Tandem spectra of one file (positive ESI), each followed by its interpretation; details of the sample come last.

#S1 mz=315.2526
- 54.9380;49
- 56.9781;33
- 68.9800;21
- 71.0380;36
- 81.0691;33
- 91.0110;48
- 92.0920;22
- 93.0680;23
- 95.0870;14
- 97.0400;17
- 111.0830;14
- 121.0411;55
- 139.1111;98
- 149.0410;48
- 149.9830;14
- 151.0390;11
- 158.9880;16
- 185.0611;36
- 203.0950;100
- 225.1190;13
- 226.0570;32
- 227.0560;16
Tentative composition C18H35O4+. Some main peaks are unassigned, so the spectrum may be mixed. Retention time: 2202 s.

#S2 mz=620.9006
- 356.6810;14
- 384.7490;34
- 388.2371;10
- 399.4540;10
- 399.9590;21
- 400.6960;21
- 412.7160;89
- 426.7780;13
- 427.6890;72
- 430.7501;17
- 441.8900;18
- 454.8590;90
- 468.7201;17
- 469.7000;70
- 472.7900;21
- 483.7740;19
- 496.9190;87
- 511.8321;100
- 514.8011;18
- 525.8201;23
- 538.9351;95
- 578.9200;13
Likely inorganic or metal-containing ion. Retention time: 2203 s.

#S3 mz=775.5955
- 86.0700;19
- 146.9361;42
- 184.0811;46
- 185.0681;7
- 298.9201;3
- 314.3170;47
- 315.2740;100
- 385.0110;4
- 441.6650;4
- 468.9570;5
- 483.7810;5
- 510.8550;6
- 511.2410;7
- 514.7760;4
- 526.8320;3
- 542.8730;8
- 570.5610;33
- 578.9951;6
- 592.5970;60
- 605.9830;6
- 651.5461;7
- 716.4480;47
Tentative composition C42H84N2O8P+. A better scan would help confirm this. Retention time: 2203 s.

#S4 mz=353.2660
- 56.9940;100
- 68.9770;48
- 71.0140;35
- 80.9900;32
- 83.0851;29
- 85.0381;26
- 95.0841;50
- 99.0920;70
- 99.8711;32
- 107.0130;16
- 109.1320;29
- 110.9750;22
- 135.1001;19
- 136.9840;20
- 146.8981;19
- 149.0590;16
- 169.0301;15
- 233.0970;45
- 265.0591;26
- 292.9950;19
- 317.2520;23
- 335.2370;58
No confident match or formula. Retention time: 2203 s.

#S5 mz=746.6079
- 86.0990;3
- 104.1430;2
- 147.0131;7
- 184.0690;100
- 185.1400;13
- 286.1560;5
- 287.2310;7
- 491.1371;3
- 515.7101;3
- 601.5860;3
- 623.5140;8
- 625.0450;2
Tentative composition C49H80NO4+. This spectrum alone may not be enough to confirm it. Some main peaks are unassigned, so the spectrum may be mixed. Retention time: 2203 s.

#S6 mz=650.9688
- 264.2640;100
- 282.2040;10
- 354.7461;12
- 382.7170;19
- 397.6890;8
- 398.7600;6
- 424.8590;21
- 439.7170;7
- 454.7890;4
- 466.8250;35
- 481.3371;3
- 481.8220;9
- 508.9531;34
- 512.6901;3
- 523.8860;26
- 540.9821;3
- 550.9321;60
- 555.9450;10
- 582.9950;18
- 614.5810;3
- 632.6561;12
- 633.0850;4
Likely inorganic or metal-containing ion. Retention time: 2204 s.

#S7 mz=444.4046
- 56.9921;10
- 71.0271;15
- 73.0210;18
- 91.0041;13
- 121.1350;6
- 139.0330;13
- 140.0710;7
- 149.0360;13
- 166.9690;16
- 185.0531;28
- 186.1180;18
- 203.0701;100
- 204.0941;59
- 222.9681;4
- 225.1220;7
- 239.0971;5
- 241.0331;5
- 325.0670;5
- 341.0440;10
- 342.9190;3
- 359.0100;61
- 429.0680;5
Tentative composition C26H54NO4+. Some main peaks are unassigned, so the spectrum may be mixed. Retention time: 2204 s.

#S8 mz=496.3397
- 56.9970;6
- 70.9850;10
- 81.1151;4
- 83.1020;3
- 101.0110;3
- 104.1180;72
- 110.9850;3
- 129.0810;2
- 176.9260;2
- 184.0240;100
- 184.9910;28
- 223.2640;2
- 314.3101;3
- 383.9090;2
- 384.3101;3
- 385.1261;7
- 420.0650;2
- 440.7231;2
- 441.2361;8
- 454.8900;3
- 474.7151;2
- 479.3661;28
Tentative composition C24H51NO7P+. Some main peaks are unassigned, so the spectrum may be mixed. Retention time: 2204 s.

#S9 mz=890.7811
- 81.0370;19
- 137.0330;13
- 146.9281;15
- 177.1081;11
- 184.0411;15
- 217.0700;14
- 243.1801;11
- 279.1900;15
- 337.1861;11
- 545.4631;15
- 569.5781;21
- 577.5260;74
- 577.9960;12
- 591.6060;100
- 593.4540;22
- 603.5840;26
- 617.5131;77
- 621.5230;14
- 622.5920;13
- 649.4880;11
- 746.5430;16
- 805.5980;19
Tentative composition C55H104NO7+. Retention time: 2204 s.

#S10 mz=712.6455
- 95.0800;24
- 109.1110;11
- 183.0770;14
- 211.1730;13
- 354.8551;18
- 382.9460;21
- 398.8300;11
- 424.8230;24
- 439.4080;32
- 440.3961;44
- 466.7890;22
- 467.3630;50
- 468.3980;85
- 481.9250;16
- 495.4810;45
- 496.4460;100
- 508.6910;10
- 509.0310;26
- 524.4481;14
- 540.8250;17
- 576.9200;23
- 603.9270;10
Tentative composition C43H86NO6+. Retention time: 2204 s.

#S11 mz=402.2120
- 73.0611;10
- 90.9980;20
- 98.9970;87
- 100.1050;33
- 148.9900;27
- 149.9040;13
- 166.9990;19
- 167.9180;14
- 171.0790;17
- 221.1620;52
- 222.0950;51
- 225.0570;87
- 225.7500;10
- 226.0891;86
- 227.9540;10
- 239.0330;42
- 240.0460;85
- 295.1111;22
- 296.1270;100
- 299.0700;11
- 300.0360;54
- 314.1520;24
Likely siloxane background ion. A better scan would help confirm this. Retention time: 2204 s.

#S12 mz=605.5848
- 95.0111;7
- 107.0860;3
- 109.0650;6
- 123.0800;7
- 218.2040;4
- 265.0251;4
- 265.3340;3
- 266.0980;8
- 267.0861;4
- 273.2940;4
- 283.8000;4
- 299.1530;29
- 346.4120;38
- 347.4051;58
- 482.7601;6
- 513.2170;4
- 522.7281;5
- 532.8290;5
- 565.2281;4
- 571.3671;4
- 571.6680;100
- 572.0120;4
Unassigned. Retention time: 2204 s.

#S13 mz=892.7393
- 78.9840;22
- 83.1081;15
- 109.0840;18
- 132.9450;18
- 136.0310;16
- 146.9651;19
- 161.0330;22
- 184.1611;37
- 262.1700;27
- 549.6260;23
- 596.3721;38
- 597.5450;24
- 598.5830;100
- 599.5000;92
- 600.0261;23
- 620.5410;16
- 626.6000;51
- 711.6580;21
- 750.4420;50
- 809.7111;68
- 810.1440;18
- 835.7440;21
Ion formula C57H98NO6+; adduct and structure open. Some main peaks are unassigned, so the spectrum may be mixed. Retention time: 2204 s.

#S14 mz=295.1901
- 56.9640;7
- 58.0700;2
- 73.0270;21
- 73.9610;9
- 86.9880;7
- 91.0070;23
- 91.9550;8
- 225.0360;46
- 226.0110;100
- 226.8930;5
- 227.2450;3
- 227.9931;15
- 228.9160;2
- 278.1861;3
Likely siloxane background ion. A better scan would help confirm this. Retention time: 2204 s.

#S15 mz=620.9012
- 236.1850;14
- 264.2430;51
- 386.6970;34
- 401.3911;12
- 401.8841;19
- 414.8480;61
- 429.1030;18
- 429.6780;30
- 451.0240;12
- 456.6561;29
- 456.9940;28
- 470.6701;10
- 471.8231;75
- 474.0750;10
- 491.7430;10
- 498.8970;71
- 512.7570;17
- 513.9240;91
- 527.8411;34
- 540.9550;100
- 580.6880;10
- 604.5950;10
Likely inorganic or metal-containing ion. Retention time: 2204 s.

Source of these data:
Species: Homo sapiens
Mass spectrometer: Orbitrap Eclipse
Study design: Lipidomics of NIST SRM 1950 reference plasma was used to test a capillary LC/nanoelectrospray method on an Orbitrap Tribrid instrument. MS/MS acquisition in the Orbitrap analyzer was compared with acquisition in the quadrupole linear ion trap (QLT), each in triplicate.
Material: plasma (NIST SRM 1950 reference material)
Method: MS/MS in quadrupole linear ion trap
Data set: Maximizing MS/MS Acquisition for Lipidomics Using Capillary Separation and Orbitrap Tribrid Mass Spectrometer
